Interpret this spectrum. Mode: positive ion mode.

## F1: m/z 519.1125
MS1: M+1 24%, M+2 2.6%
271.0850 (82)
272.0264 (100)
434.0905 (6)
Tentative composition C24H23O13+. This scan alone may not settle the call. (p = 0.71). It comes off at 51.7 min. Energy setting: 35.
Possible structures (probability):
  Malonylgenistin, O=C(O)CC(=O)OCC1OC(Oc2cc(O)c3c(=O)c(-c4ccc(O)cc4)coc3c2)C(O)C(O)C1O as [M+H]+: 0.07
  O=C(O)CC(=O)OCC1OC(Oc2cc(O)c3c(=O)cc(-c4ccc(O)cc4)oc3c2)C(O)C(O)C1O as [M+H]+: 0.05
  Pelargonidin 3-O-(6-O-malonyl-glucoside), O=C(O)CC(=O)OCC1OC(Oc2cc3c(O)cc(O)cc3[o+]c2-c2ccc(O)cc2)C(O)C(O)C1O as [M]+: 0.05
  other: 0.83

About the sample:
Listed for the study as a whole: Petroselinum crispum, blank sample
Acquired on: LTQ-FT (Thermo Fisher Scientific)
Run details: cultivar: Paramount; tissue: shoot; organism: Petroselinum crispum; treatment: greenhouse grown
Dataset: LC-MS analysis of parsley
Accession: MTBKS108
